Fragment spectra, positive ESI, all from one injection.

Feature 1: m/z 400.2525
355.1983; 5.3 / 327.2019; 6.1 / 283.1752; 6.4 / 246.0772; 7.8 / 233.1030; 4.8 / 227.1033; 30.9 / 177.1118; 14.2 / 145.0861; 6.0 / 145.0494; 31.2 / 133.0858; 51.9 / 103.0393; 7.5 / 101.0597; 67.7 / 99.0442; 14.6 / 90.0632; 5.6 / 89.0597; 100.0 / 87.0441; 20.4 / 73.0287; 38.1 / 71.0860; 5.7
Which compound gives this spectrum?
Best ion formula, uncertain: C17H38NO9+. RT 153 s.
Possible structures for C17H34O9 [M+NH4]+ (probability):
46% CCOC(=O)CCOCCOCCOCCOCCOCCOCCO
54% other
Assigned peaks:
327.2019 C14H31O8+
283.1752 C12H27O7+
177.1118 C8H17O4+
145.0861 C7H13O3+
145.0494 C6H9O4+
103.0393 C4H7O3+
101.0597 C5H9O2+
99.0442 C5H7O2+
89.0597 C4H9O2+
87.0441 C4H7O2+
73.0287 C3H5O2+
71.0860 C5H11+

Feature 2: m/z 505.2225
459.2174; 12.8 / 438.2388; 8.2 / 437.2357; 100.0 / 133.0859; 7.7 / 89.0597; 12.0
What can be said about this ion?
Losses from the precursor: CH2O2 to 459.2174. Fragments with one fitting formula: 89.0597 C4H9O2+. RT 155 s.

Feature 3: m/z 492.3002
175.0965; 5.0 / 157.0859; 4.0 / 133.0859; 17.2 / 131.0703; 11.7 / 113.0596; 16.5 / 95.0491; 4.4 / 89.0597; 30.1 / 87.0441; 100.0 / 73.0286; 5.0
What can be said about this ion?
Tentatively OCCOCCOCCOCCOCCOOCCOCCOCCOCCOCCO or a related isomer (C20H42O12, [M+NH4]+). Likely class: Organooxygen compounds. RT 157 s.
Possible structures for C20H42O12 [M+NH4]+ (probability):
20% OCCOCCOCCOCCOCCOOCCOCCOCCOCCOCCO
80% other
Assigned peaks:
175.0965 C8H15O4+
157.0859 C8H13O3+
131.0703 C6H11O3+
113.0596 C6H9O2+
95.0491 C6H7O+
89.0597 C4H9O2+
87.0441 C4H7O2+
73.0286 C3H5O2+

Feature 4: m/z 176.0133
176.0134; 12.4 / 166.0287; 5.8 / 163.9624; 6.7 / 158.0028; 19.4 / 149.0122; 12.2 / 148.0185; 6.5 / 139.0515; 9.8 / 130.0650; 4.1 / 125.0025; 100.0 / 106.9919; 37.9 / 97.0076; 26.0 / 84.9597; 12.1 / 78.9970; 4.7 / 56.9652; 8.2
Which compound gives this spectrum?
Likely calcium adduct ion: CaC6H6N3O+. RT 158 s.

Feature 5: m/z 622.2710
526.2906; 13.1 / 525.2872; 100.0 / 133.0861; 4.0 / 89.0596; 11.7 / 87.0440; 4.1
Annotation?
Best ion formula, uncertain: C22H49NNaO15S+. This ion alone may not settle the call. RT 158 s.
Assigned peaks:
525.2872 C22H46NaO12+
89.0596 C4H9O2+
87.0440 C4H7O2+

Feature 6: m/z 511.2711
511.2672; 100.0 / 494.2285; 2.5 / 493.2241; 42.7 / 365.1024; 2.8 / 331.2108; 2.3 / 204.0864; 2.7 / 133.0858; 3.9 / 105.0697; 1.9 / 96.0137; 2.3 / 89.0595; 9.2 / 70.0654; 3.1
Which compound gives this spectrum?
Fragments with one fitting formula: 89.0595 C4H9O2+, 70.0654 C4H8N+. RT 158 s.

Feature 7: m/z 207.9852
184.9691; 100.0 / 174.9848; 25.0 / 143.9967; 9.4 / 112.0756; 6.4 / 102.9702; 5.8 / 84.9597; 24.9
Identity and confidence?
Reads as inorganic or metal-containing ion. RT 159 s.

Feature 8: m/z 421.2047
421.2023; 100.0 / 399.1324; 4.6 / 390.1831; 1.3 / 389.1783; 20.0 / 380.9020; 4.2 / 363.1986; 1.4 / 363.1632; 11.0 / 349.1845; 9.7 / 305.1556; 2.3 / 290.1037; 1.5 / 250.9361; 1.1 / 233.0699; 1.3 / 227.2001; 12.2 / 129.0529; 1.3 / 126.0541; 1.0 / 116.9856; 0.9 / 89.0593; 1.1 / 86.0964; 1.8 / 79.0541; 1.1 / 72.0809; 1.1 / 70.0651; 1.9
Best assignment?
Likely formula C17H34O10 ([M+Na]+, ion C17H34NaO10+). Likely class: Carboxylic acids and derivatives. This ion alone may not settle the call. RT 159 s.
Assigned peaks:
421.2023 C17H34NaO10+ (precursor)
389.1783 C16H30NaO9+
363.1986 C15H32NaO8+
305.1556 C12H26NaO7+
227.2001 C14H27O2+
129.0529 C4H10NaO3+
89.0593 C4H9O2+
79.0541 C6H7+

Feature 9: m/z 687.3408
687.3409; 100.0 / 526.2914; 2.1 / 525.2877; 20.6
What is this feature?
Likely formula C28H56O17 ([M+Na]+, ion C28H56NaO17+). RT 159 s.
Possible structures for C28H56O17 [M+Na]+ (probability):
18% OCCOCCOCCOCCOCCOCCOCCOCCOCCOCCOCCOC1OC(CO)C(O)C(O)C1O (in silico)
82% other
Assigned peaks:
687.3409 C28H56NaO17+ (precursor)
525.2877 C22H46NaO12+

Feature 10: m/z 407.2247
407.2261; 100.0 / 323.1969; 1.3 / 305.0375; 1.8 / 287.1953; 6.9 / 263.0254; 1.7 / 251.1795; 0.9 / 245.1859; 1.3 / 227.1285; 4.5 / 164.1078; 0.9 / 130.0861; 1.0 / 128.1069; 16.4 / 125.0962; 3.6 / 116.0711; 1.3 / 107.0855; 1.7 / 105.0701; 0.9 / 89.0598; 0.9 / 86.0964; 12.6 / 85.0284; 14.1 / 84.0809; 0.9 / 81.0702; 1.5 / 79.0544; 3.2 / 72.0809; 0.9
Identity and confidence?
Best ion formula, uncertain: C18H32N4NaO5+. This ion alone may not settle the call. RT 160 s.
Assigned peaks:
407.2261 C18H32N4NaO5+ (precursor)
323.1969 C17H27N2O4+
245.1859 C12H25N2O3+
227.1285 C12H19O4+
164.1078 C10H14NO+
130.0861 C6H12NO2+
128.1069 C7H14NO+
125.0962 C8H13O+
116.0711 C5H10NO2+
107.0855 C8H11+
105.0701 C8H9+
86.0964 C5H12N+
85.0284 C4H5O2+
84.0809 C5H10N+
81.0702 C6H9+
79.0544 C6H7+
72.0809 C4H10N+

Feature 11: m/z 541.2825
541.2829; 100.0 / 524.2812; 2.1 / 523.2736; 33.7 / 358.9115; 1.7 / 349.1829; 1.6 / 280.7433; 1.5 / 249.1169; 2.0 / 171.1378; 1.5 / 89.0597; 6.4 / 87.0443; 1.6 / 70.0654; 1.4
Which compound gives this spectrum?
Likely formula C22H46O13 ([M+Na]+, ion C22H46NaO13+). A better scan would help confirm this. RT 160 s.
Possible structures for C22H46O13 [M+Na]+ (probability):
7% OCCOCCOCCOCCOCCOCCOCCOCCOCCOCCOCC(O)O (in silico)
5% OCCOCCOCCOCCOCCOCCOCCOCCOCCOCCOCCOO (in silico)
88% other
Assigned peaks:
541.2829 C22H46NaO13+ (precursor)
523.2736 C22H44NaO12+
349.1829 C14H30NaO8+
171.1378 C10H19O2+
89.0597 C4H9O2+
87.0443 C4H7O2+

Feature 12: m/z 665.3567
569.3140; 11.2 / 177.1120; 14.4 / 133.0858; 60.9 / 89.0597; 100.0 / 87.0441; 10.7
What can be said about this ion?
Likely formula C28H56O17 ([M+H]+, ion C28H57O17+). RT 160 s.
Possible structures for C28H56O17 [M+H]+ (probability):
15% OCCOCCOCCOCCOCCOCCOCCOCCOCCOCCOCCOC1OC(CO)C(O)C(O)C1O (in silico)
85% other
Assigned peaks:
569.3140 C26H49O13+
177.1120 C8H17O4+
89.0597 C4H9O2+
87.0441 C4H7O2+

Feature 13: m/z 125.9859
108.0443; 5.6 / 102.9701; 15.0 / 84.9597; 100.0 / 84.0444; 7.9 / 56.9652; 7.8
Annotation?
Likely calcium adduct ion: CaC3H4NO2+. RT 161 s.

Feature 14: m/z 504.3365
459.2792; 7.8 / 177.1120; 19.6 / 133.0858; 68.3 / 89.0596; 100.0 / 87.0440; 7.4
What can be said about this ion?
[M+NH4]+ of C22H46O11; best candidate, uncertain: CCOCCOCCOCCOCCOCCOCCOCCOCCOCCOCCO. Likely class: Organooxygen compounds. RT 162 s.
Possible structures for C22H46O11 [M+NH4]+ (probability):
64% CCOCCOCCOCCOCCOCCOCCOCCOCCOCCOCCO
3% OCCOCCOCCOCCOCCCCOCCOCCOCCOCCOCCO
33% other
Assigned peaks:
459.2792 C20H43O11+
177.1120 C8H17O4+
89.0596 C4H9O2+
87.0440 C4H7O2+

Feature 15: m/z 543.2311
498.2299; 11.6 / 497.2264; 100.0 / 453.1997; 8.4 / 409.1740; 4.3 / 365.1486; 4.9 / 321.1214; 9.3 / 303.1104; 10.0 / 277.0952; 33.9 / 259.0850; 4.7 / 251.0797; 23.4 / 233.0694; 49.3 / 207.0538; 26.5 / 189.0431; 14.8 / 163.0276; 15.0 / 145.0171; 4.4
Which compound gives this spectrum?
Best ion formula, uncertain: C26H36N2NaO9+. This ion alone may not settle the call. RT 162 s.
Assigned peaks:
497.2264 C25H34N2NaO7+
365.1486 C19H22N2NaO4+
321.1214 C17H18N2NaO3+
303.1104 C17H16N2NaO2+
277.0952 C15H14N2NaO2+
259.0850 C15H12N2NaO+
251.0797 C13H12N2NaO2+
233.0694 C13H10N2NaO+
207.0538 C11H8N2NaO+
189.0431 C11H6N2Na+

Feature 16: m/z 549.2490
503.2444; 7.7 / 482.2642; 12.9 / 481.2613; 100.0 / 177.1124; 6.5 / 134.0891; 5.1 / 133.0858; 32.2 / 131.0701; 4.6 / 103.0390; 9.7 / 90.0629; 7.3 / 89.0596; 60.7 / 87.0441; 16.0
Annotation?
Fragments with one fitting formula: 103.0390 C4H7O3+, 89.0596 C4H9O2+, 87.0441 C4H7O2+. Candidate ion formulas, none certain: C27H42NaO8S+ (91% of fragment height); C29H41O8S+ (89% of fragment height). RT 164 s.

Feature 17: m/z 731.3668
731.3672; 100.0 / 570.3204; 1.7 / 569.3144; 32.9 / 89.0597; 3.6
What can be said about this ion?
Likely formula C30H60O18 ([M+Na]+, ion C30H60NaO18+). RT 166 s.
Possible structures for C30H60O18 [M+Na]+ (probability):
16% OCCOCCOCCOCCOCCOCCOCCOCCOCCOCCOCCOCCOC1OC(CO)C(O)C(O)C1O (in silico)
84% other
Assigned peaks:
731.3672 C30H60NaO18+ (precursor)
569.3144 C24H50NaO13+
89.0597 C4H9O2+

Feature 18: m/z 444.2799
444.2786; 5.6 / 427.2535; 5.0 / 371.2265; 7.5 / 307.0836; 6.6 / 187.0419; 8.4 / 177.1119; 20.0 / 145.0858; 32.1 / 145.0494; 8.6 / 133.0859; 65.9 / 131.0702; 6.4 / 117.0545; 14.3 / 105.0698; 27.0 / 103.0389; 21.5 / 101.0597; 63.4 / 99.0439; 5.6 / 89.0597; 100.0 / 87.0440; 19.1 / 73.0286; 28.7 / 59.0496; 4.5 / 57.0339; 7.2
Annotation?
Likely formula C19H38O10 ([M+NH4]+, ion C19H42NO10+). RT 166 s.
Possible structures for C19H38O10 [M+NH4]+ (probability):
43% CCOC(=O)CCOCCOCCOCCOCCOCCOCCOCCO
5% OCCOCCOCCOCCOCCOCCOCCOCCOCC1CO1
52% other
Assigned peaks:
444.2786 C19H42NO10+ (precursor)
427.2535 C19H39O10+
371.2265 C16H35O9+
177.1119 C8H17O4+
145.0858 C7H13O3+
145.0494 C6H9O4+
131.0702 C6H11O3+
117.0545 C5H9O3+
105.0698 C8H9+
103.0389 C4H7O3+
101.0597 C5H9O2+
99.0439 C5H7O2+
89.0597 C4H9O2+
87.0440 C4H7O2+
73.0286 C3H5O2+
59.0496 C3H7O+
57.0339 C3H5O+

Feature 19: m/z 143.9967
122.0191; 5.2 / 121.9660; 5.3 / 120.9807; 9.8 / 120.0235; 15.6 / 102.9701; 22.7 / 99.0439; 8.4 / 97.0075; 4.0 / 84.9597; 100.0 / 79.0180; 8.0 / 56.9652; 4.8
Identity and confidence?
Reads as inorganic or metal-containing ion. RT 167 s.

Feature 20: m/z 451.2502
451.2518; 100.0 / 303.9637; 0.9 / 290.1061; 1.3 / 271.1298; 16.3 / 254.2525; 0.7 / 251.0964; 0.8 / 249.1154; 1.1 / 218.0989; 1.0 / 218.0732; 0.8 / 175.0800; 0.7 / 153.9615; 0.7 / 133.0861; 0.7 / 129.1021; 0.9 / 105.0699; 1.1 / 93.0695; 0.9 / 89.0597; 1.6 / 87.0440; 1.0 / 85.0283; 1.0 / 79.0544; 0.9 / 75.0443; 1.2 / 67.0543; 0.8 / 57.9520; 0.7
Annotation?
The ion is C19H40NaO10+. This ion alone may not settle the call. RT 168 s.

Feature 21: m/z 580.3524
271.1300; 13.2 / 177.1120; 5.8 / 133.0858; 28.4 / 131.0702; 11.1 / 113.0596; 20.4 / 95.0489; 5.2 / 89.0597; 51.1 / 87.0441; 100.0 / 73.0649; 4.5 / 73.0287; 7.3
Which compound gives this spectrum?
Best ion formula, uncertain: C24H54NO14+. Likely class: Organooxygen compounds. RT 168 s.
Possible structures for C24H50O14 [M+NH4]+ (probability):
20% OCCOCCOCCOCCOCCOCCOCCOCCOCCOCCOCCOCCOO
4% OCCOCCOCCOCCOCCOCCOOCCOCCOCCOCCOCCOCCO
76% other
Assigned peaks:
177.1120 C8H17O4+
131.0702 C6H11O3+
113.0596 C6H9O2+
95.0489 C6H7O+
89.0597 C4H9O2+
87.0441 C4H7O2+
73.0649 C4H9O+
73.0287 C3H5O2+

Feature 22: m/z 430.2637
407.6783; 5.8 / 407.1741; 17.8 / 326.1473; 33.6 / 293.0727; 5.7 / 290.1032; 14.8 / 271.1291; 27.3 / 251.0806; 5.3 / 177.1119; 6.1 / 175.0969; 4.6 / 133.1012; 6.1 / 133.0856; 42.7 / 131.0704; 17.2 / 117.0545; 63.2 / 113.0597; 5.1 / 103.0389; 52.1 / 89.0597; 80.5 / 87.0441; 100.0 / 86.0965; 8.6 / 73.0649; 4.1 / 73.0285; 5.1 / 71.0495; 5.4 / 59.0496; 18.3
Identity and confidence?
Likely formula C18H36O10 ([M+NH4]+, ion C18H40NO10+). A better scan would help confirm this. RT 169 s.
Possible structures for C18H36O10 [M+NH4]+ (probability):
10% COC(=O)CCOCCOCCOCCOCCOCCOCCOCCO
4% O=CCOCCOCCOCCOCCOCCOCCOCCOCCO (in silico)
86% other
Assigned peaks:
177.1119 C8H17O4+
175.0969 C8H15O4+
131.0704 C6H11O3+
117.0545 C5H9O3+
113.0597 C6H9O2+
103.0389 C4H7O3+
89.0597 C4H9O2+
87.0441 C4H7O2+
73.0649 C4H9O+
73.0285 C3H5O2+
71.0495 C4H7O+
59.0496 C3H7O+

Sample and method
Source: Homo sapiens
Instrument: Q Exactive
Study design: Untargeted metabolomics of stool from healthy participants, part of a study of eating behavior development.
Material: stool
Method: C18 RP-UHPLC, Q Exactive, positive mode
Extract: ethanol-water (9:1)
Clinical group: healthy
Dataset: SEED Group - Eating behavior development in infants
